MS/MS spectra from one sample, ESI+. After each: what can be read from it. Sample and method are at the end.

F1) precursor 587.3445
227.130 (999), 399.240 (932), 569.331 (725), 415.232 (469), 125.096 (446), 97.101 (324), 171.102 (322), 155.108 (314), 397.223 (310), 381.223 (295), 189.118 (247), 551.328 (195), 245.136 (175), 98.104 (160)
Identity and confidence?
Ion formula probably C30H51O11+. This scan alone may not settle the call. Observed at 4.9 min.

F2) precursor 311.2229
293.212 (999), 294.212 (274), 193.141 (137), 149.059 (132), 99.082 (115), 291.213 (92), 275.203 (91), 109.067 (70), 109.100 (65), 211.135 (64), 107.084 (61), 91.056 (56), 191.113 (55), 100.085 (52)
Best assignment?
Ion C18H31O4+, likely [M+H]+ of C18H30O4; structure open. Observed at 5.0 min.
Peaks:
- 109.100: C8H13+
- 293.212: C18H29O3+ loss of H2O

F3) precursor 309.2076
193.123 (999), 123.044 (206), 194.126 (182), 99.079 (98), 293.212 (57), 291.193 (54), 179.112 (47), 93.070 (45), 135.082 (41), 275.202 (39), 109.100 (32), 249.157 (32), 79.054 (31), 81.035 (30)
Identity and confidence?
A weak lead: FA 18:4;O2, C18H28O4, [M+H]+. This scan alone may not settle the call. Observed at 5.1 min.
Peaks:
- 93.070: C7H9+
- 123.044: C7H7O2+
- 135.082: C9H11O+
- 193.123: C12H17O2+

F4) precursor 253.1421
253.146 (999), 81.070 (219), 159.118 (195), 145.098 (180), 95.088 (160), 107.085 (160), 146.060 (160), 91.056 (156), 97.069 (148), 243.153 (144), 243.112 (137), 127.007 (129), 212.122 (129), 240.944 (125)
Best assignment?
Small ions: 145.098 C6H13N2O2+, 81.070 C6H9+. No confident formula. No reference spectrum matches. Observed at 5.0 min.

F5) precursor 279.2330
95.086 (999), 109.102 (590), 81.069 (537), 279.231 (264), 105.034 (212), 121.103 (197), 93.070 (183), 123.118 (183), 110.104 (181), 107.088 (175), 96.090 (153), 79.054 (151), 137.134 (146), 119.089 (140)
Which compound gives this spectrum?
The ion is C18H31O2+. This scan alone may not settle the call. Observed at 5.1 min.
Peaks:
- 79.054: C6H7+
- 93.070: C7H9+
- 95.086: C7H11+
- 105.034: C7H5O+
- 109.102: C8H13+
- 123.118: C9H15+
- 279.231: C18H31O2+ (precursor)

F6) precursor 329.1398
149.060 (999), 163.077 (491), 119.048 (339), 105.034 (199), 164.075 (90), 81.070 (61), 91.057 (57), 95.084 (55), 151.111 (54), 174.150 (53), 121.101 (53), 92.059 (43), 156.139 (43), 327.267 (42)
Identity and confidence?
Ion C19H21O5+, likely [M+H]+ of C19H20O5; structure open. This scan alone may not settle the call. Observed at 5.1 min.
Peaks:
- 81.070: C6H9+
- 105.034: C7H5O+
- 121.101: C9H13+
- 149.060: C9H9O2+
- 163.077: C10H11O2+

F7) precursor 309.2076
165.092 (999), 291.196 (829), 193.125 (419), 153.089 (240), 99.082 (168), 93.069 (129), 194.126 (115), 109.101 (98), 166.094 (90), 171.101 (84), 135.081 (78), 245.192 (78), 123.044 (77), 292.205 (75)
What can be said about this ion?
Ion C18H29O4+, likely [M+H]+ of C18H28O4; structure open. This scan alone may not settle the call. Observed at 5.1 min.
Peaks:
- 109.101: C8H13+
- 123.044: C7H7O2+
- 135.081: C9H11O+
- 165.092: C10H13O2+
- 171.101: C9H15O3+
- 291.196: C18H27O3+ loss of H2O

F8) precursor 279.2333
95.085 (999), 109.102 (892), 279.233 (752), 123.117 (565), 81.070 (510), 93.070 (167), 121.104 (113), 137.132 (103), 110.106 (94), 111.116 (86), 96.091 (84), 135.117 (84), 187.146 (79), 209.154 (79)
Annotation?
Probably FA 18:3, C18H30O2, as [M+H]+. Observed at 5.1 min.
Peaks:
- 81.070: C6H9+
- 93.070: C7H9+
- 95.085: C7H11+
- 109.102: C8H13+
- 123.117: C9H15+
- 135.117: C10H15+
- 137.132: C10H17+
- 209.154: C13H21O2+ loss of C5H10
- 279.233: C18H31O2+ (precursor)

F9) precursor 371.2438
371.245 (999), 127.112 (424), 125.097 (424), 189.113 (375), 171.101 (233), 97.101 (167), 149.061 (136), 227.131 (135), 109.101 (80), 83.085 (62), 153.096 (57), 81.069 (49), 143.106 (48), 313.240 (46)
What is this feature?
Ion formula probably C20H35O6+. This scan alone may not settle the call. Observed at 4.8 min.
Peaks:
- 83.085: C6H11+
- 97.101: C7H13+
- 109.101: C8H13+
- 125.097: C8H13O+
- 127.112: C8H15O+
- 143.106: C8H15O2+
- 149.061: C9H9O2+
- 171.101: C9H15O3+
- 189.113: C9H17O4+
- 371.245: C20H35O6+ (precursor)

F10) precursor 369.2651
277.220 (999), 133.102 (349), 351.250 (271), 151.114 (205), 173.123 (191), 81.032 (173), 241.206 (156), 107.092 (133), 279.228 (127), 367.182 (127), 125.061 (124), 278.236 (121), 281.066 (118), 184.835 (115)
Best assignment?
Ion formula probably C21H37O5+. Much of the strong signal is not assigned to this ion. Observed at 5.1 min.

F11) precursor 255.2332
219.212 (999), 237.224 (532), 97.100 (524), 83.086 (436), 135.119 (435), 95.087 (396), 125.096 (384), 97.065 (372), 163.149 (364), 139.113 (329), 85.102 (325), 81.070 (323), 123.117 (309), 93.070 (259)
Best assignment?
The ion is C16H31O2+. Observed at 5.1 min.

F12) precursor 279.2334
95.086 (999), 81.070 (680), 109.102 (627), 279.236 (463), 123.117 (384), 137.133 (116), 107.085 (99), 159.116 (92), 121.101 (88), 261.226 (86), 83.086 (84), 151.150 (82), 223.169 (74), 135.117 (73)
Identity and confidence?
Probably FA 18:3, C18H30O2, as [M+H]+. Observed at 5.1 min.
Peaks:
- 81.070: C6H9+
- 83.086: C6H11+
- 95.086: C7H11+
- 109.102: C8H13+
- 121.101: C9H13+
- 123.117: C9H15+
- 135.117: C10H15+
- 137.133: C10H17+
- 223.169: C14H23O2+ loss of C4H8
- 279.236: C18H31O2+ (precursor)

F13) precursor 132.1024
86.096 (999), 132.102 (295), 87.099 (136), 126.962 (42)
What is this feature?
Ion C6H14NO2+, likely [M+H]+ of C6H13NO2; structure open. Likely class: Carboxylic acids and derivatives. This scan alone may not settle the call. Observed at 4.8 min.
Peaks:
- 86.096: C5H12N+ loss of CH2O2
- 132.102: C6H14NO2+ (precursor)
Candidates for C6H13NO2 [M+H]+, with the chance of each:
- 2-(propylamino)propanoic acid, CCCNC(C)C(=O)O (9%)
- Leucine, CC(C)CC(N)C(=O)O (8%)
- none of these (83%)

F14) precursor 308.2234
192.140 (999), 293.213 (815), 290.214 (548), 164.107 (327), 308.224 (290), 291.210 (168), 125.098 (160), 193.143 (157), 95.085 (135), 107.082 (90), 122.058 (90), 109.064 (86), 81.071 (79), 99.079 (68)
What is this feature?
The ion is C18H30NO3+. This scan alone may not settle the call. Observed at 5.0 min.

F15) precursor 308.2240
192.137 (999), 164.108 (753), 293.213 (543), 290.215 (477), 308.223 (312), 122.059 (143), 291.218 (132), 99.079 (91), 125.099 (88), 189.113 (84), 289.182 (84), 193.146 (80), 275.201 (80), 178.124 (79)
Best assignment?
The ion is C18H30NO3+. This scan alone may not settle the call. Observed at 5.0 min.

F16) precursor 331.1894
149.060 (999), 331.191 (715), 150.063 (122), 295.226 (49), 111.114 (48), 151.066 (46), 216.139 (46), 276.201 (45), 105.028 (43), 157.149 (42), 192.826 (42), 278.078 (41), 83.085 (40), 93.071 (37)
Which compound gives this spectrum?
Ion formula probably C18H28NaO4+. Observed at 5.1 min.
Peaks:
- 149.060: C9H9O2+
- 331.191: C18H28NaO4+ (precursor)

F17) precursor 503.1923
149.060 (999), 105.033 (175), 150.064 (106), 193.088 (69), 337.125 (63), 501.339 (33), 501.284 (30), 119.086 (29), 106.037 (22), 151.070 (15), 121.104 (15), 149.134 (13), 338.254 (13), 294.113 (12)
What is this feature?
Ion C26H31O10+, likely [M+H]+ of C26H30O10; structure open. This scan alone may not settle the call. Observed at 4.9 min.
Peaks:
- 105.033: C7H5O+
- 149.060: C9H9O2+
Candidates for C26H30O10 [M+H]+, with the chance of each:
- O=C(CCC(=O)OCCOCCOC(=O)c1ccccc1)OCCOCCOC(=O)c1ccccc1 (in silico) (12%)
- none of these (88%)

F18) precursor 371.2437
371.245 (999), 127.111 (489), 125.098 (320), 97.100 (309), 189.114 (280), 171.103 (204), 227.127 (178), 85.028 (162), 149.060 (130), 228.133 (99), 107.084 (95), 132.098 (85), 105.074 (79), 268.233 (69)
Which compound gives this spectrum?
Ion formula probably C20H35O6+. This scan alone may not settle the call. Observed at 4.9 min.

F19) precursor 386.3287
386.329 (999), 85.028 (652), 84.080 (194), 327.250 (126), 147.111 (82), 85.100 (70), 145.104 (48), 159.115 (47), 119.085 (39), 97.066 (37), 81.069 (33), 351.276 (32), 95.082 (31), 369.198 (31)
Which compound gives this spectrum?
Ion formula probably C22H44NO4+. Likely class: Fatty Acyls. Observed at 5.0 min.
Peaks:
- 84.080: C5H10N+
- 85.028: C4H5O2+
- 85.100: C6H13+
- 119.085: C9H11+
- 386.329: C22H44NO4+ (precursor)

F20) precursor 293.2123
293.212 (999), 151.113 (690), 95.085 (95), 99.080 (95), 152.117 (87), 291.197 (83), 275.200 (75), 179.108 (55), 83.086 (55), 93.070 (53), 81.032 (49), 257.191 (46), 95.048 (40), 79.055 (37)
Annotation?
The ion is C18H29O3+. Observed at 5.0 min.

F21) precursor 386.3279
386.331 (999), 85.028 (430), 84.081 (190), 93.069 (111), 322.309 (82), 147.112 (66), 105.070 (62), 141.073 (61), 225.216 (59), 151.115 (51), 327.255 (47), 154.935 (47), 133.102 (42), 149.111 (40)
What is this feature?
Small ions: 105.070 C8H9+, 85.028 C4H5O2+, 84.081 C5H10N+. Commonly read as 84.081 (lysine or pipecolate immonium), though other structures fit. Candidate ion formulas, none certain: C22H44NO4+ (26% of fragment height). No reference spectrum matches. Observed at 5.0 min.

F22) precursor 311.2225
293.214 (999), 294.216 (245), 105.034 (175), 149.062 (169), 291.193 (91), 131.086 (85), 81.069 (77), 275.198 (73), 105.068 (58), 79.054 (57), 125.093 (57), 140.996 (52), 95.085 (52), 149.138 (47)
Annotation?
Ion C18H31O4+, likely [M+H]+ of C18H30O4; structure open. Observed at 4.9 min.

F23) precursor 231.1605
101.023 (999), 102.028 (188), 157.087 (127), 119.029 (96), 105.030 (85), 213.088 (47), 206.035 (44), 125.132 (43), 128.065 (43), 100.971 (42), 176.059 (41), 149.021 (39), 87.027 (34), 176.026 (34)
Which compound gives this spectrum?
Ion C12H23O4+, likely [M+H]+ of C12H22O4; structure open. This scan alone may not settle the call. Observed at 5.0 min.
Peaks:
- 101.023: C4H5O3+
- 125.132: C9H17+
- 157.087: C8H13O3+ loss of C4H10O
Candidates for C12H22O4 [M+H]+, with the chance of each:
- Dibutyl succinate, CCCCOC(=O)CCC(=O)OCCCC (19%)
- Di-tert-butyl succinate, CC(C)(C)OC(=O)CCC(=O)OC(C)(C)C (3%)
- none of these (78%)

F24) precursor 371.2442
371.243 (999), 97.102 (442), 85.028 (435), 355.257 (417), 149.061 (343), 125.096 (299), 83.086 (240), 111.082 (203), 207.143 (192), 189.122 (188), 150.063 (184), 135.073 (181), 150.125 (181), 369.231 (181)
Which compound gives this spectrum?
Ion formula probably C20H35O6+. Much of the strong signal is not assigned to this ion. Observed at 4.9 min.

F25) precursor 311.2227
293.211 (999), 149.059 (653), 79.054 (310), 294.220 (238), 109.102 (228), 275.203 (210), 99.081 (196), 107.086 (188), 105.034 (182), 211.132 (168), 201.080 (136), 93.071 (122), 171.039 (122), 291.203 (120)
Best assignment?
Ion C18H31O4+, likely [M+H]+ of C18H30O4; structure open. Observed at 5.0 min.
Peaks:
- 79.054: C6H7+
- 93.071: C7H9+
- 99.081: C6H11O+
- 105.034: C7H5O+
- 107.086: C8H11+
- 109.102: C8H13+
- 211.132: C12H19O3+
- 293.211: C18H29O3+ loss of H2O
- 294.220: C18H30O3+•

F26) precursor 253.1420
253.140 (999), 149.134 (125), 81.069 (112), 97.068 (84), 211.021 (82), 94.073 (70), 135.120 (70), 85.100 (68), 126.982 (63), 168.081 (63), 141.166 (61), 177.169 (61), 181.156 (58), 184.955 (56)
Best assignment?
Ion formula probably C12H22NaO4+. This scan alone may not settle the call. Observed at 5.0 min.

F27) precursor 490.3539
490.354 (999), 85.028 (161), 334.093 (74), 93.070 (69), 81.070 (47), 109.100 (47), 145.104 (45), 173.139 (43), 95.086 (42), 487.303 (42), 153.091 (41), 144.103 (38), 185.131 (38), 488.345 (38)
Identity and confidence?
Ion formula probably C29H48NO5+. Observed at 4.8 min.

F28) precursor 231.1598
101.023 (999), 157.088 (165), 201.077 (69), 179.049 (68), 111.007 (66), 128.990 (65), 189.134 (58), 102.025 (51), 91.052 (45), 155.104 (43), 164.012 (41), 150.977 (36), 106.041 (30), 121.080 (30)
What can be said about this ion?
Ion C12H23O4+, likely [M+H]+ of C12H22O4; structure open. This scan alone may not settle the call. Observed at 5.0 min.
Peaks:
- 101.023: C4H5O3+
Candidates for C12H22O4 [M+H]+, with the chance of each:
- Dibutyl succinate, CCCCOC(=O)CCC(=O)OCCCC (19%)
- Di-tert-butyl succinate, CC(C)(C)OC(=O)CCC(=O)OC(C)(C)C (3%)
- none of these (78%)

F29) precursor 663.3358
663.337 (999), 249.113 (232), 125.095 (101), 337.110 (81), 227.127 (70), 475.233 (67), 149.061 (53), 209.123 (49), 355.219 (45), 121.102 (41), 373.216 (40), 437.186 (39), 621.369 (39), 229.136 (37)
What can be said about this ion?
Small ions: 121.102 C9H13+. No confident formula. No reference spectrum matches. Observed at 4.9 min.

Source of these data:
Organism or sample type: Homo sapiens
Instrument: maXis
This injection: material: stool; treatment: antibiotic use: <6 months; cesarean delivery: Yes; clinical group: rotavirus vaccine responder; extract: 90% ethanol
Data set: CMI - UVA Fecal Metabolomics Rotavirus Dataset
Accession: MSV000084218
